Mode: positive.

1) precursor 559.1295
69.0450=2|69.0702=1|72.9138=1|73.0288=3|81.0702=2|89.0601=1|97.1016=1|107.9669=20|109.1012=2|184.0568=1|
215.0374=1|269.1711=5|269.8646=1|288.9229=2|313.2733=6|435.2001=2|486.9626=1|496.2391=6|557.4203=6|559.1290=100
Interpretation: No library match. Formula: undetermined. Small ions: 109.1012 C8H13+, 97.1016 C7H13+, 89.0601 C4H9O2+, 81.0702 C6H9+, 73.0288 C3H5O2+, 69.0702 C5H9+, 69.0450 C3H5N2+. tR 15.5 min.

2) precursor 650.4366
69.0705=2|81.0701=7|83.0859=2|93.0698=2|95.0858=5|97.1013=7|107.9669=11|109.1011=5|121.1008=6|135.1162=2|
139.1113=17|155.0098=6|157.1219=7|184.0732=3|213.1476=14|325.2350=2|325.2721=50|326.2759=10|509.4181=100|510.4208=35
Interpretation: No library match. Formula: undetermined. Small ions: 121.1008 C9H13+, 97.1013 C7H13+, 81.0701 C6H9+. tR 15.3 min.

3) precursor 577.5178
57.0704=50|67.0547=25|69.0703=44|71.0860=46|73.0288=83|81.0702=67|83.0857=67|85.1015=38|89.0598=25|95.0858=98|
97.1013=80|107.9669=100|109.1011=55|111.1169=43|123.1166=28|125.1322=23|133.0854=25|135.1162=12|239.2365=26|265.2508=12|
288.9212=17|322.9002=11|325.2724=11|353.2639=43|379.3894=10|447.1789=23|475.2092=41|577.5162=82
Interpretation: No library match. Formula: undetermined. Small ions: 125.1322 C9H17+, 123.1166 C9H15+, 111.1169 C8H15+, 109.1011 C8H13+, 97.1013 C7H13+, 95.0858 C7H11+, 89.0598 C4H9O2+, 85.1015 C6H13+, 83.0857 C6H11+, 81.0702 C6H9+, 73.0288 C3H5O2+, 71.0860 C5H11+, 69.0703 C5H9+, 67.0547 C5H7+, 57.0704 C4H9+. Often a marker: 89.0598 (polyethylene glycol unit); isomers are possible. tR 15.4 min.

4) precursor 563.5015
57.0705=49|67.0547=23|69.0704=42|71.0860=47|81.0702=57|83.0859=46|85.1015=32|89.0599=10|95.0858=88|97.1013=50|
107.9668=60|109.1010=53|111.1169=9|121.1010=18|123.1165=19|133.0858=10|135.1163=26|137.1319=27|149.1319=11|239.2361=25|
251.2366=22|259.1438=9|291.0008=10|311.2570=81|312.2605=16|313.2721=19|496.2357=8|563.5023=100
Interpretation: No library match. Formula: undetermined. Small ions: 123.1165 C9H15+, 121.1010 C9H13+, 111.1169 C8H15+, 109.1010 C8H13+, 97.1013 C7H13+, 95.0858 C7H11+, 89.0599 C4H9O2+, 85.1015 C6H13+, 83.0859 C6H11+, 81.0702 C6H9+, 71.0860 C5H11+, 69.0704 C5H9+, 67.0547 C5H7+, 57.0705 C4H9+. tR 15.6 min.

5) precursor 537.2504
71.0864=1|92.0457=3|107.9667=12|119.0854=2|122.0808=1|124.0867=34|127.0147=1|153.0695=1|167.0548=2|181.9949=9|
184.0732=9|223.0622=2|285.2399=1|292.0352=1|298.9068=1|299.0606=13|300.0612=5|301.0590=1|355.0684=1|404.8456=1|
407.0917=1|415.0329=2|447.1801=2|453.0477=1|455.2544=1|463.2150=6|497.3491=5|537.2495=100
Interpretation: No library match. Formula: undetermined. Small ions: 124.0867 C6H10N3+, 119.0854 C9H11+. tR 15.6 min.

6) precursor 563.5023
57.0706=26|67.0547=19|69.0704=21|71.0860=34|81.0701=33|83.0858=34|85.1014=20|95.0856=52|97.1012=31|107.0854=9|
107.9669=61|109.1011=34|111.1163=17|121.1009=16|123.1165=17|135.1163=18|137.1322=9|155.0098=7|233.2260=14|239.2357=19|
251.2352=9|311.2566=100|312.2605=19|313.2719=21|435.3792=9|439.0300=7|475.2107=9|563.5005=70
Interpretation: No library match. Formula: undetermined. Small ions: 137.1322 C10H17+, 123.1165 C9H15+, 121.1009 C9H13+, 109.1011 C8H13+, 107.0854 C8H11+, 97.1012 C7H13+, 95.0856 C7H11+, 85.1014 C6H13+, 83.0858 C6H11+, 81.0701 C6H9+, 71.0860 C5H11+, 69.0704 C5H9+, 67.0547 C5H7+, 57.0706 C4H9+. tR 15.1 min.

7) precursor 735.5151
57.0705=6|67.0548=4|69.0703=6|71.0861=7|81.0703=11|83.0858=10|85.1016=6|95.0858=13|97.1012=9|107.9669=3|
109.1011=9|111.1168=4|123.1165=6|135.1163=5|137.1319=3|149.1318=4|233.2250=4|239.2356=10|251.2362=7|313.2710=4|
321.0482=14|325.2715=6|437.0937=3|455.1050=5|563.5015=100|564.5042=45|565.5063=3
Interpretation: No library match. Formula: undetermined. Small ions: 123.1165 C9H15+, 109.1011 C8H13+, 97.1012 C7H13+, 95.0858 C7H11+, 85.1016 C6H13+, 83.0858 C6H11+, 81.0703 C6H9+, 71.0861 C5H11+, 69.0703 C5H9+, 57.0705 C4H9+. tR 15.3 min.

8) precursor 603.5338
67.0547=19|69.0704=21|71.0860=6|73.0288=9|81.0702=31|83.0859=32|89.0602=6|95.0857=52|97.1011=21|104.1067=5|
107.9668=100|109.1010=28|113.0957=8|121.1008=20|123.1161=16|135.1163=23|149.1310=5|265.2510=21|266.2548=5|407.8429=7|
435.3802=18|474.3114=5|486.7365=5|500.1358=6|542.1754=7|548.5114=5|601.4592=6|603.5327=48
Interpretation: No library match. Formula: undetermined. Small ions: 121.1008 C9H13+, 109.1010 C8H13+, 104.1067 C5H14NO+, 97.1011 C7H13+, 95.0857 C7H11+, 89.0602 C4H9O2+, 83.0859 C6H11+, 81.0702 C6H9+, 73.0288 C3H5O2+, 71.0860 C5H11+, 69.0704 C5H9+, 67.0547 C5H7+. tR 15.1 min.

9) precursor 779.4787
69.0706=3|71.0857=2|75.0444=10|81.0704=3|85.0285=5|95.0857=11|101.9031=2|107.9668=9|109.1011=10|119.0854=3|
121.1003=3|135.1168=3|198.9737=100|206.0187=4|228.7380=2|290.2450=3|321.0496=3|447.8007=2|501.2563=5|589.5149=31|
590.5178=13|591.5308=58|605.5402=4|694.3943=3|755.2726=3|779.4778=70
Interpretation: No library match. Formula: undetermined. Small ions: 109.1011 C8H13+, 95.0857 C7H11+, 75.0444 C3H7O2+. tR 15.5 min.

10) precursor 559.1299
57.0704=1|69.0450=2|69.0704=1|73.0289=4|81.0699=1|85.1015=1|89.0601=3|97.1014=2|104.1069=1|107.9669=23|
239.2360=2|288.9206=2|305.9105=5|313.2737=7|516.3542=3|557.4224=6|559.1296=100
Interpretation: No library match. Formula: undetermined. Small ions: 104.1069 C5H14NO+, 97.1014 C7H13+, 89.0601 C4H9O2+, 85.1015 C6H13+, 81.0699 C6H9+, 73.0289 C3H5O2+, 69.0704 C5H9+, 69.0450 C3H5N2+, 57.0704 C4H9+. tR 15.3 min.

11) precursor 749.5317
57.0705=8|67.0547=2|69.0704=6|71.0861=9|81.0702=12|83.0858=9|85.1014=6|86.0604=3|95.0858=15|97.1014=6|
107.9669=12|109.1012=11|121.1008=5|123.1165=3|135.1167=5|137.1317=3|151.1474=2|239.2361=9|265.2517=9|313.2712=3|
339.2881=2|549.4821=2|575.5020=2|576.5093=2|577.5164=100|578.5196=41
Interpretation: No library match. Formula: undetermined. Small ions: 135.1167 C10H15+, 121.1008 C9H13+, 109.1012 C8H13+, 97.1014 C7H13+, 95.0858 C7H11+, 85.1014 C6H13+, 83.0858 C6H11+, 81.0702 C6H9+, 71.0861 C5H11+, 69.0704 C5H9+, 57.0705 C4H9+. tR 15.4 min.

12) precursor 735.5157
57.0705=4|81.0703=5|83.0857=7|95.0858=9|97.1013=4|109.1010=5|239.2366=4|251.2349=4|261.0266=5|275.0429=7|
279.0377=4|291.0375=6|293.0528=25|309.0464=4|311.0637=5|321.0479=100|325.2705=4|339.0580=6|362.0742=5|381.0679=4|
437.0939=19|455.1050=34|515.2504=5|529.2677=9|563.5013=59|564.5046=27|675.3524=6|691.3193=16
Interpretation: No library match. Formula: undetermined. Small ions: 109.1010 C8H13+, 95.0858 C7H11+, 83.0857 C6H11+. tR 15.2 min.

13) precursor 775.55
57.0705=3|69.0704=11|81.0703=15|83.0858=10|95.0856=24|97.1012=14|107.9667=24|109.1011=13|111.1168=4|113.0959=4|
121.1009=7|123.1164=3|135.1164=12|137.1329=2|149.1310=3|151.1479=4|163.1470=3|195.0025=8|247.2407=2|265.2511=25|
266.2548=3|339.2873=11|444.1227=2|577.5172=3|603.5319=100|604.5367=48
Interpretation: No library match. Formula: undetermined. Small ions: 121.1009 C9H13+, 109.1011 C8H13+, 97.1012 C7H13+, 95.0856 C7H11+, 83.0858 C6H11+, 81.0703 C6H9+, 69.0704 C5H9+. tR 15.3 min.

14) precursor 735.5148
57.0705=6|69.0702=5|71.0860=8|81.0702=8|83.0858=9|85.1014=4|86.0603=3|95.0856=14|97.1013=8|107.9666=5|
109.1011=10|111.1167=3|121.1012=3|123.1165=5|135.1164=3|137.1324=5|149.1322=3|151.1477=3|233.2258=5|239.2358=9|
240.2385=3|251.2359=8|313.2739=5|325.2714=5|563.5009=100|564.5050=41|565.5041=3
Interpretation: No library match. Formula: undetermined. Small ions: 109.1011 C8H13+, 97.1013 C7H13+, 95.0856 C7H11+, 83.0858 C6H11+, 81.0702 C6H9+, 71.0860 C5H11+, 69.0702 C5H9+, 57.0705 C4H9+. tR 15.6 min.

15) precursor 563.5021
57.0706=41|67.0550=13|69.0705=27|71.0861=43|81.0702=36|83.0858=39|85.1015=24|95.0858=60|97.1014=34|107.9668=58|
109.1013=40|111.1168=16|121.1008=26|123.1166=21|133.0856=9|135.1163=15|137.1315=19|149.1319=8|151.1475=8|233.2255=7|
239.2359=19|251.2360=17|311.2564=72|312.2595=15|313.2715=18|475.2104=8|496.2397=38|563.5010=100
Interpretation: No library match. Formula: undetermined. Small ions: 123.1166 C9H15+, 121.1008 C9H13+, 111.1168 C8H15+, 109.1013 C8H13+, 97.1014 C7H13+, 95.0858 C7H11+, 85.1015 C6H13+, 83.0858 C6H11+, 81.0702 C6H9+, 71.0861 C5H11+, 69.0705 C5H9+, 67.0550 C5H7+, 57.0706 C4H9+. tR 15.4 min.

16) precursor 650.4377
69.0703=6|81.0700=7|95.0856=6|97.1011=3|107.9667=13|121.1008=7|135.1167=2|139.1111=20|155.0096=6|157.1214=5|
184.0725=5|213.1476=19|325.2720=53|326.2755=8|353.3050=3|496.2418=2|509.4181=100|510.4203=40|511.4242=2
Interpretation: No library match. Formula: undetermined. Small ions: 121.1008 C9H13+, 95.0856 C7H11+, 81.0700 C6H9+, 69.0703 C5H9+. tR 15.4 min.

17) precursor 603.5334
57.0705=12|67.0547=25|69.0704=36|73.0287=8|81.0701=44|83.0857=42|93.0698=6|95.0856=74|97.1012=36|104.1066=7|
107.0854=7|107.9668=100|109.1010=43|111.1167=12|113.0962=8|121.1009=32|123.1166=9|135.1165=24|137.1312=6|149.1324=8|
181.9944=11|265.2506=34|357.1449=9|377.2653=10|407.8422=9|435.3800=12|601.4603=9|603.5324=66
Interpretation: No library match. Formula: undetermined. Small ions: 149.1324 C11H17+, 135.1165 C10H15+, 123.1166 C9H15+, 121.1009 C9H13+, 111.1167 C8H15+, 109.1010 C8H13+, 107.0854 C8H11+, 104.1066 C5H14NO+, 97.1012 C7H13+, 95.0856 C7H11+, 93.0698 C7H9+, 83.0857 C6H11+, 81.0701 C6H9+, 73.0287 C3H5O2+, 69.0704 C5H9+, 67.0547 C5H7+, 57.0705 C4H9+. tR 15.4 min.

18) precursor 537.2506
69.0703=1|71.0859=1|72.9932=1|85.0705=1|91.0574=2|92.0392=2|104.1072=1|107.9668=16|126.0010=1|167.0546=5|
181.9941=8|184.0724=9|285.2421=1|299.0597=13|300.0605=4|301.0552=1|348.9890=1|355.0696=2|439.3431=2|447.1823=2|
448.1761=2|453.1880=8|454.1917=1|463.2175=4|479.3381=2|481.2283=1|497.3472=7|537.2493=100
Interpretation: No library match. Formula: undetermined. Small ions: 104.1072 C5H14NO+, 71.0859 C5H11+, 69.0703 C5H9+. tR 15.4 min.

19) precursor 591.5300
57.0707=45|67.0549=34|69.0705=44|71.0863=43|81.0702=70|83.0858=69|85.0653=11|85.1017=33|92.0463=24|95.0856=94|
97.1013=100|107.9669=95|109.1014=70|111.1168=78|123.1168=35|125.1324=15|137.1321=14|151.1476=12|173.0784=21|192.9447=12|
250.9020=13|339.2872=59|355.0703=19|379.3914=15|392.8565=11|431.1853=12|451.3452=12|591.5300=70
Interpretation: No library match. Formula: undetermined. Small ions: 137.1321 C10H17+, 125.1324 C9H17+, 123.1168 C9H15+, 111.1168 C8H15+, 109.1014 C8H13+, 97.1013 C7H13+, 95.0856 C7H11+, 85.1017 C6H13+, 85.0653 C5H9O+, 83.0858 C6H11+, 81.0702 C6H9+, 71.0863 C5H11+, 69.0705 C5H9+, 67.0549 C5H7+, 57.0707 C4H9+. tR 15.2 min.

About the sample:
Species: Nostoc punctiforme
Acquired on: Q Exactive
Study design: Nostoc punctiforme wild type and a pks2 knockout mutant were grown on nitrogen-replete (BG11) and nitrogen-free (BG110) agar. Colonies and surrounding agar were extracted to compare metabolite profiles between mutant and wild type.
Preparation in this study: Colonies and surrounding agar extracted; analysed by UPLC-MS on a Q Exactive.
Strain: ATCC 29133 (PCC 73102)
Genotype: wild type
Extract: colony and surrounding agar
Dataset: Nostoc punctiforme ATCC 29133
